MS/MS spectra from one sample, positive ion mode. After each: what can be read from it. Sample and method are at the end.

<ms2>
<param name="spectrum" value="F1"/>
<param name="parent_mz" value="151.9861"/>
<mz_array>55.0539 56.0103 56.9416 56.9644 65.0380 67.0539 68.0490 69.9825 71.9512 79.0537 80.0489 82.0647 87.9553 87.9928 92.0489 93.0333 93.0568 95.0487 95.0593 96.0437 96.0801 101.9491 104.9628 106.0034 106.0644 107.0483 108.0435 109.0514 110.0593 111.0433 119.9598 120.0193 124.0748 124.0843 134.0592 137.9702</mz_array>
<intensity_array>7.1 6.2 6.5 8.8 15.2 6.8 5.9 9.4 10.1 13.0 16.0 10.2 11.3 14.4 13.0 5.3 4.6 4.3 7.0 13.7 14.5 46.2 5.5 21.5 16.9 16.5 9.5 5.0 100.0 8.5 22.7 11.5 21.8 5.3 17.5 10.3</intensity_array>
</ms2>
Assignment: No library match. No formula scored well. Precursor loses CH4O to 119.9598. Observed at 8.4 min.

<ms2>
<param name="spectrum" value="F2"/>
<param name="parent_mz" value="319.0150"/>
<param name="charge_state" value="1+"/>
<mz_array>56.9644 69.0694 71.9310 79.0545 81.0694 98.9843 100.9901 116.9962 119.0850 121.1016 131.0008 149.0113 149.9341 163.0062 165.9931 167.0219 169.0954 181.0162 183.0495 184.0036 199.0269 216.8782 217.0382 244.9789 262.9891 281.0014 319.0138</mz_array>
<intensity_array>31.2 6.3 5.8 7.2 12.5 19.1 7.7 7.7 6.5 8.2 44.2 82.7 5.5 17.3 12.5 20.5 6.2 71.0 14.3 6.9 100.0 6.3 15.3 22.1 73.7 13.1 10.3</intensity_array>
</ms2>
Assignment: Reads as metal adduct ion. Observed at 8.5 min.

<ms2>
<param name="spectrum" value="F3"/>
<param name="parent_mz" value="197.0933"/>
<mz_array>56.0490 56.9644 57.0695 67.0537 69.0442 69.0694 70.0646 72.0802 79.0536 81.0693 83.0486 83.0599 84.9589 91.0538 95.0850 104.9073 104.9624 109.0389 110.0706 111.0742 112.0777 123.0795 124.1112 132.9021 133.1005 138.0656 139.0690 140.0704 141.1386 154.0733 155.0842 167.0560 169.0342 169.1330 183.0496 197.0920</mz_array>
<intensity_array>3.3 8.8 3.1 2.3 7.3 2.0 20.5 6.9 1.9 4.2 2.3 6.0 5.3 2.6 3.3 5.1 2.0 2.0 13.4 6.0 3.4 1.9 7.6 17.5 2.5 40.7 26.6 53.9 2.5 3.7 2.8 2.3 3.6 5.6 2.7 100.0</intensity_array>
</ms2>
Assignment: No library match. No formula scored well. Low-mass fragments fit 155.0842 C12H11+, 95.0850 C7H11+, 83.0599 C4H7N2+, 81.0693 C6H9+, 72.0802 C4H10N+, 70.0646 C4H8N+, 69.0442 C3H5N2+, 57.0695 C4H9+, 56.0490 C3H6N+. Observed at 8.4 min.

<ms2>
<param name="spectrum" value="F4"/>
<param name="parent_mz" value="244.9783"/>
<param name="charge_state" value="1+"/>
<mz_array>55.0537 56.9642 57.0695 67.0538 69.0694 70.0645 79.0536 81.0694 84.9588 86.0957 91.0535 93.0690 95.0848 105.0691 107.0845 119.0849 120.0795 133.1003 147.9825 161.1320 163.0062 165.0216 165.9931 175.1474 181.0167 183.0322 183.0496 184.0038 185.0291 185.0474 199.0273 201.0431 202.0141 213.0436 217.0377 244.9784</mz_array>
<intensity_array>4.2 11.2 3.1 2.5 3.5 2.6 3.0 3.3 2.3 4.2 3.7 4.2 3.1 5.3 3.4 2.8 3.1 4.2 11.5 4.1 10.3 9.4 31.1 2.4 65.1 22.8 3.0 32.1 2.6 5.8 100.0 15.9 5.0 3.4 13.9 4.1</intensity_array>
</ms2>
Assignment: Reads as metal adduct ion. Observed at 8.5 min.

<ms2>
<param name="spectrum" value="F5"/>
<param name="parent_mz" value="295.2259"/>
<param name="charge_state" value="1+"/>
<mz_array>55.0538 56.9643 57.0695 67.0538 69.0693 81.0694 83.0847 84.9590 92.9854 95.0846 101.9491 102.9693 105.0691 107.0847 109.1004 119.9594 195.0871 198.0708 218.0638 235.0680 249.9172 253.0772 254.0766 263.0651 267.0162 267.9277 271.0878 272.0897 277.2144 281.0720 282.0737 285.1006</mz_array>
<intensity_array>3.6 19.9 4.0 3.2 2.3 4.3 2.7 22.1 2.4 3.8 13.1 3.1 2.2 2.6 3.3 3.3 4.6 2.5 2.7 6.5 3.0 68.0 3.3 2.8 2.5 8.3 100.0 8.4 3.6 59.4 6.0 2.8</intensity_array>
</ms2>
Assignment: Ion formula C18H31O3+; adduct and structure open. Another ion of the same compound would help confirm this. Some main peaks are unassigned, so the spectrum may be mixed. Observed at 8.4 min.

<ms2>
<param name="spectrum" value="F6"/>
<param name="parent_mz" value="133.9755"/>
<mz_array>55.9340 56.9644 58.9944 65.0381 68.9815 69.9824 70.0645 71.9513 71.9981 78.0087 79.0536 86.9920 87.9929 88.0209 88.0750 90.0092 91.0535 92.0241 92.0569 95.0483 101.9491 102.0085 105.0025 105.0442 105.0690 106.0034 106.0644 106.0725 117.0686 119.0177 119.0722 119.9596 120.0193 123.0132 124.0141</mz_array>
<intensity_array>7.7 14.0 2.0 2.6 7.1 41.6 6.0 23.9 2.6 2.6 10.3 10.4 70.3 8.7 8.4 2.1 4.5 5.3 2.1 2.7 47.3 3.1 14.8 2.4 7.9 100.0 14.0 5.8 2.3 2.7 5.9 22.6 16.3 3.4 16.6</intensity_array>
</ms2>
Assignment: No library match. No formula scored well. Precursor loses CH4O to 101.9491. Observed at 8.3 min.

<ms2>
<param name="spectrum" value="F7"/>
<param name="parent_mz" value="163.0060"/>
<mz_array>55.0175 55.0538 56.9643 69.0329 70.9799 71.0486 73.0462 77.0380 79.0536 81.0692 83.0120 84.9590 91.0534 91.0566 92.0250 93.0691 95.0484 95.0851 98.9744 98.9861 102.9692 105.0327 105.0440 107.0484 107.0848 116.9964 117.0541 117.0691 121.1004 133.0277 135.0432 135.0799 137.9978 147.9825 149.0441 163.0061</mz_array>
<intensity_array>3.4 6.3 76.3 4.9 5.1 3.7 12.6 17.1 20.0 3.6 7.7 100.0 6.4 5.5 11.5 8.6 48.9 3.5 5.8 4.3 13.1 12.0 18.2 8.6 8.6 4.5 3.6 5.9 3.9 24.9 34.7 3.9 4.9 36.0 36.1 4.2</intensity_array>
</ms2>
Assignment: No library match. No formula scored well. Precursor loses C6H6 to 84.9590. Low-mass fragments fit 83.0120 C4H3O2+, 55.0538 C4H7+. Observed at 8.5 min.

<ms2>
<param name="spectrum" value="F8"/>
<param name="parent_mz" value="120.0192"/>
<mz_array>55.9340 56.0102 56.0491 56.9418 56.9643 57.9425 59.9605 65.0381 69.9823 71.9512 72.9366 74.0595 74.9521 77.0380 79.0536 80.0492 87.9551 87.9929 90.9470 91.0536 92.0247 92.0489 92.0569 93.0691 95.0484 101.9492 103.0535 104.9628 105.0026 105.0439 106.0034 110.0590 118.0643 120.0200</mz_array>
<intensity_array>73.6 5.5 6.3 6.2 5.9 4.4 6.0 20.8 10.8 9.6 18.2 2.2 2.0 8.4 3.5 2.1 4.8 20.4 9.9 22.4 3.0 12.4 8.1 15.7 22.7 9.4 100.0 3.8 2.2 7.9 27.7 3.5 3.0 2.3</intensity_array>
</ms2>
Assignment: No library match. No formula scored well. Precursor loses CH4O to 87.9929. Low-mass fragments fit 65.0381 C5H5+, 56.0491 C3H6N+. Observed at 8.3 min.

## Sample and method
Species: Homo sapiens
MS platform: Orbitrap Fusion Lumos
Study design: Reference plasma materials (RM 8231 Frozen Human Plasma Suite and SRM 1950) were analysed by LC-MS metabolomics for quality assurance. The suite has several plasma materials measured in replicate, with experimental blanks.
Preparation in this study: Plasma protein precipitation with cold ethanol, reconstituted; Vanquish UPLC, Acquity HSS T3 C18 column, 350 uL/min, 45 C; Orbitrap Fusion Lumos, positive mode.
Method: C18 HSS T3, positive mode
Material: plasma (NIST SRM 1950)
Extract: cold ethanol protein precipitation
Project: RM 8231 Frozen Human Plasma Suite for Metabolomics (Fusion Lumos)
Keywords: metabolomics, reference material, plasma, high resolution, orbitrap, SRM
